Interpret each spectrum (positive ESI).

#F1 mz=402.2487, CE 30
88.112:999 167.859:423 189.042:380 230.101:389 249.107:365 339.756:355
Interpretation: Best ion formula, uncertain: C20H36NO7+. Another ion of the same compound would help confirm this. The spectrum may be mixed. Retention time: 717 s.

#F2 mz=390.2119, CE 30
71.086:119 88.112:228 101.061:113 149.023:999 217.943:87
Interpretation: Fragments with one fitting formula: 88.112 C5H14N+, 71.086 C5H11+. The spectrum may be mixed. Retention time: 717 s.

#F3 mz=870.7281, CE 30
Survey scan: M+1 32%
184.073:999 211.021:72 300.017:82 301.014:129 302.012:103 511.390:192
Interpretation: Best ion formula, uncertain: C51H101NO7P+. This scan alone may not settle the call. Retention time: 717 s.
Peak assignments: 184.073 C5H15NO4P+; 511.390 C30H56O4P+

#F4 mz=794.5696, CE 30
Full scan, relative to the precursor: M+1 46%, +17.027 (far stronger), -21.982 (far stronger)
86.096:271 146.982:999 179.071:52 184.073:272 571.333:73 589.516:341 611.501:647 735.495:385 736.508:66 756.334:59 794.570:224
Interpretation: Best ion formula, uncertain: C43H82NNaO8P+. Retention time: 717 s.
Peak assignments: 86.096 C5H12N+; 146.982 C2H5NaO4P+; 589.516 C36H70NaO4+; 794.570 C43H82NNaO8P+ precursor

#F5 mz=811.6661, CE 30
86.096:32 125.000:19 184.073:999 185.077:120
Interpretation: A weak lead: SM 42:3;O2, C47H91N2O6P, [M+H]+. The spectrum may be mixed. Retention time: 718 s.
Peak assignments: 184.073 C5H15NO4P+

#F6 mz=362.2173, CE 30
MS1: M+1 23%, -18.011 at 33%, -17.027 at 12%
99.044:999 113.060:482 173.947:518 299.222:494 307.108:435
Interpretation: The ion is C17H32NO7+. This scan alone may not settle the call. Retention time: 718 s.
Peak assignments: 99.044 C5H7O2+; 113.060 C6H9O2+
Chance of each structure for C17H28O7 [M+NH4]+: [6-oxo-6-(2-prop-2-enoyloxyethoxy)hexyl] 6-hydroxyhexanoate, C=CC(=O)OCCOC(=O)CCCCCOC(=O)CCCCCO 0.21; none of these 0.79

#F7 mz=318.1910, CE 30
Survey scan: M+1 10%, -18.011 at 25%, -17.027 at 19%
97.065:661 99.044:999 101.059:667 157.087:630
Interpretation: Best ion formula, uncertain: C15H28NO6+. Retention time: 718 s.
Peak assignments: 97.065 C6H9O+; 99.044 C5H7O2+; 101.059 C5H9O2+

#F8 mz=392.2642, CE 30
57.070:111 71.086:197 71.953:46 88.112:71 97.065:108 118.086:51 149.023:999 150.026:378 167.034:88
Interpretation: Fragments with one fitting formula: 118.086 C5H12NO2+, 97.065 C6H9O+, 88.112 C5H14N+, 71.086 C5H11+, 57.070 C4H9+. The spectrum may be mixed. Retention time: 718 s.

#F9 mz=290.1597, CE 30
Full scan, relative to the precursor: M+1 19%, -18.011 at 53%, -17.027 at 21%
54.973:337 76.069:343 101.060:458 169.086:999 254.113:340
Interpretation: C13H24NO6+; most likely C13H20O6 as [M+NH4]+. No structure assigned. This scan alone may not settle the call. Retention time: 718 s.
Peak assignments: 101.060 C5H9O2+; 169.086 C9H13O3+

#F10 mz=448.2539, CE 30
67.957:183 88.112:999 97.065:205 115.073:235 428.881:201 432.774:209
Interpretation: Fragments with one fitting formula: 97.065 C6H9O+, 88.112 C5H14N+. Formula candidates: C21H38NO9+ (score 0.27, explains 44%). The spectrum may be mixed. Retention time: 719 s.

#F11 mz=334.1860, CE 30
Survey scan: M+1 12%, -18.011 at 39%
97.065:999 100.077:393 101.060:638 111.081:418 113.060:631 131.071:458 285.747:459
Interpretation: C15H28NO7+; most likely C15H24O7 as [M+NH4]+. No structure assigned. Retention time: 719 s.
Peak assignments: 97.065 C6H9O+; 101.060 C5H9O2+; 111.081 C7H11O+; 113.060 C6H9O2+; 131.071 C6H11O3+

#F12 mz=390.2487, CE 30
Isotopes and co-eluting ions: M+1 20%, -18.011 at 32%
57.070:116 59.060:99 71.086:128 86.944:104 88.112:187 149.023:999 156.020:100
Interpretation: Fragments with one fitting formula: 88.112 C5H14N+, 71.086 C5H11+, 59.060 C2H7N2+, 57.070 C4H9+. Retention time: 719 s.

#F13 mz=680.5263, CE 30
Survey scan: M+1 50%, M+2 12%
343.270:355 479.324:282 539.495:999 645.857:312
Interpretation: Best ion formula, uncertain: C43H70NO5+. This scan alone may not settle the call. Retention time: 719 s.

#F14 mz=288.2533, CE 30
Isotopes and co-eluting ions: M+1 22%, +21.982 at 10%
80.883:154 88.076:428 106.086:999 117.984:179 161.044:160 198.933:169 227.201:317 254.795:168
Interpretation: The ion is C16H34NO3+. This scan alone may not settle the call. Retention time: 720 s.
Peak assignments: 88.076 C4H10NO+; 106.086 C4H12NO2+
Chance of each structure for C16H33NO3 [M+H]+: Lauryl diethanolamide, CCCCCCCCCCCC(=O)N(CCO)CCO 0.29; none of these 0.71

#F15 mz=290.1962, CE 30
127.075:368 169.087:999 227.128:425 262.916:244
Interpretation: Best ion formula, uncertain: C14H28NO5+. The call may need more than this one scan. Much of the strong signal is not assigned to this ion. The spectrum may be mixed. Retention time: 720 s.

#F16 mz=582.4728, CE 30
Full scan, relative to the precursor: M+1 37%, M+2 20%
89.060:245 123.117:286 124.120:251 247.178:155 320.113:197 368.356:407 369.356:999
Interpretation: The ion is C34H64NO6+. This scan alone may not settle the call. Retention time: 720 s.

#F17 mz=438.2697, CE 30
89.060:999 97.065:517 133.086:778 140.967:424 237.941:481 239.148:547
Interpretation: Best ion formula, uncertain: C20H40NO9+. The call may need more than this one scan. The spectrum may be mixed. Retention time: 720 s.
Peak assignments: 89.060 C4H9O2+; 97.065 C6H9O+; 133.086 C6H13O3+; 140.967 CHO8+; 239.148 C10H23O6+

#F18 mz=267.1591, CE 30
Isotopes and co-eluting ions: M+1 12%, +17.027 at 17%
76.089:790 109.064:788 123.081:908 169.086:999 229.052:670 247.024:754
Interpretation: Best ion formula, uncertain: C15H23O4+. Retention time: 720 s.
Peak assignments: 109.064 C7H9O+; 123.081 C8H11O+; 169.086 C9H13O3+
Chance of each structure for C15H22O4 [M+H]+: COC(=O)C1CC=CC1C1COC2(CCCCC2)O1 0.09; 4,6,6-trimethyl-5-(2-oxohexoxy)cyclohex-4-ene-1,3-dione, CCCCC(=O)COC1=C(C)C(=O)CC(=O)C1(C)C 0.03; none of these 0.88

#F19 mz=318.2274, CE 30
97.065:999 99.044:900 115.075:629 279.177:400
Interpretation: Best ion formula, uncertain: C16H32NO5+. The spectrum may be mixed. Retention time: 720 s.
Peak assignments: 97.065 C6H9O+; 99.044 C5H7O2+; 115.075 C6H11O2+

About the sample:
Organism: Caenorhabditis elegans
Acquired on: Thermo Orbitrap ID-X Tribrid
Time: day 1 adult
Method: positive mode lipidomics, C18
Material: whole worms (day 1 adults)
Genotype: osm-8(dr170) mutant
Medium: NGM plates with OP50, 51 mM NaCl
Sample metadata: sample source: C.Elegans tissue
Project: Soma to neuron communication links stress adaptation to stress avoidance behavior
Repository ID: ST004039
